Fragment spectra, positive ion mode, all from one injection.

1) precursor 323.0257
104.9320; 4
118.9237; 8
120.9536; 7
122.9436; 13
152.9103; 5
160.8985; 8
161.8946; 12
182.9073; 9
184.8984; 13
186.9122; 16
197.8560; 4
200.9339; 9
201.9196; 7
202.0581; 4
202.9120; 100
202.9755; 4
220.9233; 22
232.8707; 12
Reads as inorganic or metal-containing ion. Estimated probability 0.65. Elutes at 3.7 min.

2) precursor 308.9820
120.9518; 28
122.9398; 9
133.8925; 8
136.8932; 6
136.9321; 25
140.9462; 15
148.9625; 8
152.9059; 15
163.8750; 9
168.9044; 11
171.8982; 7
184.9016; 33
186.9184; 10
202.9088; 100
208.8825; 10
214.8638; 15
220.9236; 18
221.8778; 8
Reads as inorganic or metal-containing ion. Estimated probability 0.65. Elutes at 3.8 min.

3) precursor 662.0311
136.0628; 96 (C5H6N5+)
200.9233; 100 (C2N2NaO4P2+)
232.0806; 49
254.9304; 26
256.0069; 33
267.9476; 33 (C3H4NNaO10P+)
283.1715; 27
296.9566; 26
298.9207; 36
314.9583; 88
334.0326; 29
335.0396; 25
415.9464; 42
431.9887; 40
487.0013; 23
525.7637; 37
534.1626; 24
580.9843; 24
Likely formula C15H24N5O17P3 ([M+Na]+, ion C15H24N5NaO17P3+). This scan alone may not settle the call. Estimated probability 0.74. Elutes at 3.8 min.

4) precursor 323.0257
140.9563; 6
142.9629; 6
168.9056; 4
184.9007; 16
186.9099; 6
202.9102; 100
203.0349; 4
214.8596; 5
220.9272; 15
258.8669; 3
Reads as inorganic or metal-containing ion. Estimated probability 0.65. Elutes at 3.8 min.

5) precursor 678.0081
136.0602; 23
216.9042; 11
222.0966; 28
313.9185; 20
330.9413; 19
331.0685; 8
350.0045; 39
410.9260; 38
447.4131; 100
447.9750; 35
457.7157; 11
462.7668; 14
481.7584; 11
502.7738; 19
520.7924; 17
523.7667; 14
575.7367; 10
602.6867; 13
Reads as inorganic or metal-containing ion. Estimated probability 0.65. Elutes at 3.9 min.

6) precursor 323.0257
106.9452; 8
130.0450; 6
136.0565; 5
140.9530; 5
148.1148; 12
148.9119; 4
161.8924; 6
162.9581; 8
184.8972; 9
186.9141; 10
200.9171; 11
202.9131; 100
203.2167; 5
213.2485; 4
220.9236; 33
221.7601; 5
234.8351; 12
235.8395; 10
Reads as inorganic or metal-containing ion. Estimated probability 0.65. Elutes at 4.0 min.

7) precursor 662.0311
120.9655; 31
125.0577; 29 (C5H10NaO2+)
136.0600; 100
137.0645; 58
158.0492; 26
200.9321; 53
214.1704; 22
216.9918; 36
219.9349; 51
264.8876; 26
266.9423; 33
281.8752; 23
300.8884; 42
314.0657; 23
316.9362; 32
330.0634; 41
433.9811; 35
544.7581; 26
Best ion formula, uncertain: C15H24N5NaO17P3+. Class: Purine nucleotides. Estimated probability 0.62. Elutes at 4.0 min.

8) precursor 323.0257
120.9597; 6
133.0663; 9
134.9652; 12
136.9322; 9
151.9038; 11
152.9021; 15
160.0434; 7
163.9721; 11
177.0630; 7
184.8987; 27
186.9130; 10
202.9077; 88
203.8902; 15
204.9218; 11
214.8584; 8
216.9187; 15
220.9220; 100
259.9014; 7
Reads as inorganic or metal-containing ion. Estimated probability 0.65. Elutes at 4.1 min.

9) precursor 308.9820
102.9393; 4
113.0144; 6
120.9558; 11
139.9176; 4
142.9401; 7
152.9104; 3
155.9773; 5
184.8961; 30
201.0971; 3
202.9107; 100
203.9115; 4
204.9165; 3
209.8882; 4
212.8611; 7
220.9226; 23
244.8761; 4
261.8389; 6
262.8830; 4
Reads as inorganic or metal-containing ion. Estimated probability 0.65. Elutes at 4.2 min.

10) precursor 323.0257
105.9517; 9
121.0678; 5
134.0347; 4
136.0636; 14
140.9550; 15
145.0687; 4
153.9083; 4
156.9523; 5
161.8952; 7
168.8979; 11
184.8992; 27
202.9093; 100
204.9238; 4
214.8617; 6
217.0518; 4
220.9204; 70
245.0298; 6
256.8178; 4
Reads as inorganic or metal-containing ion. Estimated probability 0.65. Elutes at 4.2 min.

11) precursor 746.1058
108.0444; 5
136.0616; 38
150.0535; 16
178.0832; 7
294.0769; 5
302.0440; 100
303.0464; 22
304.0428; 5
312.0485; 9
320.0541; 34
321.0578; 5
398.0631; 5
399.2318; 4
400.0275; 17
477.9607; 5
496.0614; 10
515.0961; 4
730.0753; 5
Fragments with one fitting formula: 108.0444 C6H6NO+. Formula candidates: C39H21N3NaO12+ (94% of fragment height). Elutes at 4.2 min.

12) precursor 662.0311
121.0094; 26
136.0627; 100 (C5H6N5+)
174.9748; 48
198.9792; 20
200.9281; 60
216.9836; 34
232.0952; 37
233.0699; 29
235.0062; 28
278.9240; 39
296.9354; 44
298.9255; 22 (C2N2NaO14+)
312.0444; 27
314.9579; 55 (C9H5N2O7P2+)
326.0139; 30
344.9600; 22
366.9585; 24
521.7052; 21
Best ion formula, uncertain: C15H24N5NaO17P3+. Class: Purine nucleotides. Estimated probability 0.58. Elutes at 4.3 min.
Possible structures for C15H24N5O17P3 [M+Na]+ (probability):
  6% ADP-ribose 2'-phosphate, Nc1ncnc2c1ncn2C1OC(COP(=O)(O)OP(=O)(O)OC2OC(CO)C(O)C2O)C(O)C1OP(=O)(O)O
  4% ADP-ribose 1''-phosphate, Nc1ncnc2c1ncn2C1OC(COP(=O)(O)OP(=O)(O)OCC2OC(OP(=O)(O)O)C(O)C2O)C(O)C1O
  90% none of these

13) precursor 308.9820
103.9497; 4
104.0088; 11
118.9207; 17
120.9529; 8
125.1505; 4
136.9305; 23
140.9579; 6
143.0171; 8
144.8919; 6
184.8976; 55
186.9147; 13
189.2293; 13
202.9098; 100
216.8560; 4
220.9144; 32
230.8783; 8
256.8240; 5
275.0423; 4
Reads as inorganic or metal-containing ion. Estimated probability 0.65. Elutes at 4.3 min.

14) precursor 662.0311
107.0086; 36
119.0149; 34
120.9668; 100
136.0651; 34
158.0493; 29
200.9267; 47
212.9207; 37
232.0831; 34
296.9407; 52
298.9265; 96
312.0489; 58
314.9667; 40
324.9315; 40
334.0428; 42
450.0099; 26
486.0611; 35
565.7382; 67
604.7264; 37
Best ion formula, uncertain: C15H24N5NaO17P3+. Class: Purine nucleotides. Estimated probability 0.60. Elutes at 4.4 min.

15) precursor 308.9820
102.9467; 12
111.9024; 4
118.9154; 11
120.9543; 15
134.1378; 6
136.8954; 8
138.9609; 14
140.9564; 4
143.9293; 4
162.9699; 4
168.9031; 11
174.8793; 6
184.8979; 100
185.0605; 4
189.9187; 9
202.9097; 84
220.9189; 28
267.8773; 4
Reads as inorganic or metal-containing ion. Estimated probability 0.65. Elutes at 4.4 min.

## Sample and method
Listed for the study as a whole: Human, Rat, Mouse, Monkey
MS platform: 6530 QTOF/MS
Sample metadata: time: 4 h; material: liver microsomes
Project: sildenafil citrate in vitro metabolism data at human, rat, mouse, monkey, dog microsome
MassIVE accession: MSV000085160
